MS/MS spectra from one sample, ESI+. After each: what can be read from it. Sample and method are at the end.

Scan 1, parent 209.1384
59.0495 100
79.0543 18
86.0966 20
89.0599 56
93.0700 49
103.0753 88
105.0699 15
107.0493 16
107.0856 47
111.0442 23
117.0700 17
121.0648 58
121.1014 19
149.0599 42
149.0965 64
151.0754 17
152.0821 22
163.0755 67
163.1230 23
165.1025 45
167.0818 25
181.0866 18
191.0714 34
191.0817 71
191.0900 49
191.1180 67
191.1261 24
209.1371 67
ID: Fragments with one fitting formula: 165.1025 C9H13N2O+, 163.1230 C10H15N2+, 152.0821 C7H10N3O+, 103.0753 C5H11O2+, 89.0599 C4H9O2+, 86.0966 C5H12N+, 59.0495 C3H7O+. Elutes at 4.9 min.

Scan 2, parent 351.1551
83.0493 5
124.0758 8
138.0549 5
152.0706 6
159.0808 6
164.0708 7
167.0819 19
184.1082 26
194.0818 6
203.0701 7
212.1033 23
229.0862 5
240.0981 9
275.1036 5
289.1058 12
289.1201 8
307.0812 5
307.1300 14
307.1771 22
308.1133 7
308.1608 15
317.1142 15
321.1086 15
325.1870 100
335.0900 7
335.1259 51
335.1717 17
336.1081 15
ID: Tentative composition C17H23N2O6+. A better scan would help confirm this. Elutes at 5.0 min.

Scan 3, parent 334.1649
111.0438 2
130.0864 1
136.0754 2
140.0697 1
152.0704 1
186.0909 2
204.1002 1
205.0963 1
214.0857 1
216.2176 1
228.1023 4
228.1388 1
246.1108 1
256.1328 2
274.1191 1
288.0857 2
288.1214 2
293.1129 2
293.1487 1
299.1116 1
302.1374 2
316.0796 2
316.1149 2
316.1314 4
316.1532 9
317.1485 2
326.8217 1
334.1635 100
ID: Ion formula C18H24NO5+; adduct and structure open. Elutes at 5.1 min.

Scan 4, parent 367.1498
111.0441 5 C6H7O2+
144.0807 4 C10H10N+
156.0810 5 C11H10N+
159.1174 4 C12H15+
188.0706 4 C11H10NO2+
202.0865 9 C12H12NO2+
229.0869 6 C14H13O3+
229.0980 9 C13H13N2O2+
230.0814 17 C13H12NO3+
247.1081 16 C13H15N2O3+
257.1174 4 C16H17O3+
260.1279 4 C15H18NO3+
285.1114 5
303.1220 5
317.1135 10 C16H17N2O5+
321.0956 4
321.1456 11 C16H21N2O5+
323.1603 4 C16H23N2O5+
326.1237 4 C15H20NO7+
331.0946 4
331.1320 5
332.1131 10 C17H18NO6+
335.1234 5 C16H19N2O6+
349.1035 9
349.1413 26
349.1762 4
350.1234 5 C17H20NO7+
367.1505 100 precursor
ID: Ion formula C17H23N2O7+; adduct and structure open. (p = 0.91). Elutes at 5.1 min.

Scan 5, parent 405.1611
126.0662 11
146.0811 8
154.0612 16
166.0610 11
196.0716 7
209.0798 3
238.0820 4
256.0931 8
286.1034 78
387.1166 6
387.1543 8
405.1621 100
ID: Fragments with one fitting formula: 154.0612 C6H8N3O2+, 146.0811 C6H12NO3+, 126.0662 C5H8N3O+. Tentative formulas, best first: C15H25N4O9+ (86% of fragment height). Elutes at 5.1 min.

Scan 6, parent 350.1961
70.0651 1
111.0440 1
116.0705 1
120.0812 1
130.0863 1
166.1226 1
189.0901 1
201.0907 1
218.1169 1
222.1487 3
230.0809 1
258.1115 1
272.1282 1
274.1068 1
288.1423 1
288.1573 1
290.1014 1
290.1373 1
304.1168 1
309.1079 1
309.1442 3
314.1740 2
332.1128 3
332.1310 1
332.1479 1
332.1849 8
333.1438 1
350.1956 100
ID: Ion formula C19H28NO5+; adduct and structure open. Elutes at 5.1 min.

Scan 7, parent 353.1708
159.0806 2 C11H11O+
161.0963 1 C11H13O+
177.0911 1 C11H13O2+
189.0910 1 C12H13O2+
204.1023 1 C12H14NO2+
215.0711 2
219.1127 14 C12H15N2O2+
229.0860 2 C14H13O3+
243.1025 2 C15H15O3+
246.1125 1 C14H16NO3+
247.0968 2 C14H15O4+
247.1079 1 C13H15N2O3+
249.1232 1 C13H17N2O3+
261.1113 1 C15H17O4+
261.1238 2 C14H17N2O3+
275.1032 1 C14H15N2O4+
289.1055 1
289.1194 2 C15H17N2O4+
293.1145 2
307.1290 4 C15H19N2O5+
308.1131 1 C15H18NO6+
318.0975 1
321.1079 4
321.1446 3 C16H21N2O5+
335.1253 8
335.1611 7 C17H23N2O5+
336.1071 2
353.1707 100 precursor
ID: Tentative composition C17H25N2O6+. A better scan would help confirm this. (p = 0.80). Elutes at 5.2 min.

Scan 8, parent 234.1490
120.0807 1 C8H10N+
121.8374 1
129.8246 1
138.0918 1 C8H12NO+
146.0598 1 C9H8NO+
146.0966 1 C10H12N+
160.0761 1 C10H10NO+
160.0970 1
160.1118 1 C11H14N+
174.0550 1
174.0914 2 C11H12NO+
174.1277 2 C12H16N+
188.1073 2 C12H14NO+
188.1433 2 C13H18N+
190.1225 1 C12H16NO+
193.0492 1
202.0861 1
202.1225 1 C13H16NO+
206.0812 1
206.1179 1 C12H16NO2+
216.0656 1
216.1021 3
216.1387 1 C14H18NO+
234.1490 100 precursor
ID: Ion formula C14H20NO2+; adduct and structure open. (p = 0.95). Elutes at 5.2 min.

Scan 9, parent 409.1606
109.0650 8 C7H9O+
120.0810 10 C8H10N+
127.0394 8 C6H7O3+
151.0752 8 C9H11O2+
169.1014 7 C13H13+
175.0763 9 C11H11O2+
202.0708 7 C8H12NO5+
215.1071 7 C14H15O2+
227.1067 12 C15H15O2+
229.0867 10 C14H13O3+
243.1021 8 C15H15O3+
255.1019 10 C16H15O3+
260.1285 7 C15H18NO3+
299.0901 7
301.1071 6 C17H17O5+
303.1347 8 C16H19N2O4+
327.1228 12
331.1304 7
335.1246 9 C16H19N2O6+
346.1295 8 C18H20NO6+
359.1231 7 C18H19N2O6+
363.1552 11 C18H23N2O6+
373.1406 7 C19H21N2O6+
391.1161 42
391.1513 46 C19H23N2O7+
391.1884 8
392.1443 7
409.1611 100 precursor
ID: Tentative composition C19H25N2O8+. (p = 0.78). Elutes at 5.2 min.

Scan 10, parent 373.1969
69.0701 1 C5H9+
70.0653 2 C4H8N+
84.0808 4 C5H10N+
86.0965 4 C5H12N+
95.0491 2 C6H7O+
101.0596 1 C5H9O2+
109.0648 1 C7H9O+
111.0443 1 C6H7O2+
126.0554 1 C6H8NO2+
128.0707 1 C6H10NO2+
129.0911 5 C7H13O2+
129.1024 5 C6H13N2O+
133.0650 1 C9H9O+
141.0550 1 C7H9O3+
168.0654 1 C8H10NO3+
170.1829 1
179.0709 1 C10H11O3+
186.1001 6
191.0706 1 C11H11O3+
227.1393 20 C11H19N2O3+
233.0813 1
245.1285 2 C14H17N2O2+
271.1291 16 C12H19N2O5+
283.1656 1 C14H23N2O4+
291.0866 1
314.1839 12 C15H26N2O5+•
358.1731 4 C16H26N2O7+•
373.1968 100 precursor
ID: Tentative composition C17H29N2O7+. (p = 0.53). Elutes at 5.3 min.

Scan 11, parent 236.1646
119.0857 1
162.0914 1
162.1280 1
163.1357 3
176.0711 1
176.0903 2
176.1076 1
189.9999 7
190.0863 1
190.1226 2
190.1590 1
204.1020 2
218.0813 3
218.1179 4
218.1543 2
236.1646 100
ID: Tentative composition C14H22NO2+. Elutes at 5.3 min.

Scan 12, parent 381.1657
109.0648 5 C7H9O+
120.0807 15 C8H10N+
136.0760 5 C8H10NO+
173.0965 5 C12H13O+
191.0706 6 C11H11O3+
199.1119 7 C14H15O+
203.1072 6 C13H15O2+
215.1066 5 C14H15O2+
217.0862 5 C13H13O3+
225.0914 5 C15H13O2+
227.1064 5 C15H15O2+
229.0862 11 C14H13O3+
243.1023 13 C15H15O3+
255.1015 6 C16H15O3+
257.0810 11 C15H13O4+
259.0957 5 C15H15O4+
271.0973 11 C16H15O4+
317.1012 9 C17H17O6+
321.1083 7 C15H17N2O6+
331.1293 7 C17H19N2O5+
335.1102 7
345.1102 5
349.1049 6
349.1407 5 C17H21N2O6+
363.1191 17
363.1567 24
364.1392 5 C18H22NO7+
381.1662 100 precursor
ID: Tentative composition C18H25N2O7+. (p = 0.84). Elutes at 5.4 min.

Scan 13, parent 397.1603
159.0808 9 C11H11O+
173.0966 11 C12H13O+
199.0762 8 C13H11O2+
201.0914 9 C13H13O2+
205.0864 10 C12H13O3+
213.0914 9 C14H13O2+
215.1068 9 C14H15O2+
229.0865 9 C14H13O3+
243.1018 9 C15H15O3+
245.0817 9 C14H13O4+
259.0968 12 C15H15O4+
287.0909 12 C16H15O5+
291.1363 8
305.1012 18 C16H17O6+
315.0859 11 C17H15O6+
315.1233 10
319.1306 13
333.0969 24 C17H17O7+
333.1320 15
337.1410 8
343.1189 9
347.0872 11
347.1242 25 C17H19N2O6+
365.1346 24 C17H21N2O7+
379.1207 9
379.1503 41 C18H23N2O7+
380.0998 8
397.1613 100 precursor
ID: Tentative composition C18H25N2O8+. (p = 0.54). Elutes at 5.4 min.
Candidates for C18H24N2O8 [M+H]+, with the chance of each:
  [C-]#[N+]C(C(=O)OCC(O)C(O)C(O)C(O)COC(=O)C([N+]#[C-])=C(C)C)=C(C)C (13%)
  none of these (87%)

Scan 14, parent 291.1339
107.0855 2 C8H11+
122.0599 2 C7H8NO+
124.0758 3 C7H10NO+
173.0964 4 C12H13O+
185.0599 2 C12H9O2+
185.0963 2 C13H13O+
187.0867 13 C11H11N2O+
188.0711 2 C11H10NO2+
188.1071 5 C12H14NO+
201.0910 2 C13H13O2+
203.0709 2 C12H11O3+
203.0820 6 C11H11N2O2+
203.1067 2 C13H15O2+
205.0972 5 C11H13N2O2+
227.1062 4
231.1018 2 C14H15O3+
245.1178 2
245.1288 7 C14H17N2O2+
246.1125 2 C14H16NO3+
247.1080 5 C13H15N2O3+
255.0773 9
259.1078 7 C14H15N2O3+
273.0879 17
273.1103 2
273.1144 2
273.1241 16 C15H17N2O3+
274.1075 7 C15H16NO4+
291.1340 100 precursor
ID: Ion formula C15H19N2O4+; adduct and structure open. (p = 0.99). Elutes at 5.4 min.

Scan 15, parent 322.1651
96.0807 1 C6H10N+
111.0440 1 C6H7O2+
112.0751 1 C6H10NO+
136.0760 1 C8H10NO+
216.1015 1 C13H14NO2+
218.1177 1 C13H16NO2+
220.0969 1 C12H14NO3+
230.1176 1 C14H16NO2+
230.1540 3 C15H20NO+
244.0967 3 C14H14NO3+
244.1327 1 C15H18NO2+
258.1128 1 C15H16NO3+
258.1484 1 C16H20NO2+
262.1071 2 C14H16NO4+
262.1432 1 C15H20NO3+
276.1225 4 C15H18NO4+
276.1590 2 C16H22NO3+
277.1183 2
281.1497 1
286.1072 1
287.0743 1
290.1021 2
294.1339 1 C15H20NO5+
304.0812 1
304.1164 5
304.1364 1
304.1520 4
322.1644 100 precursor
ID: Tentative composition C17H24NO5+. (p = 0.82). Elutes at 5.5 min.

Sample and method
Listed for the study as a whole: Synechococcus, environmental samples
Acquired on: Q Exactive
Preparation in this study: Positive mode LC-MS/MS on a Q Exactive; marine dissolved organic matter and algal extracts.
Method: positive mode MS/MS, Q Exactive
Project: DOM Interlab-LCMS 2021 - lab22
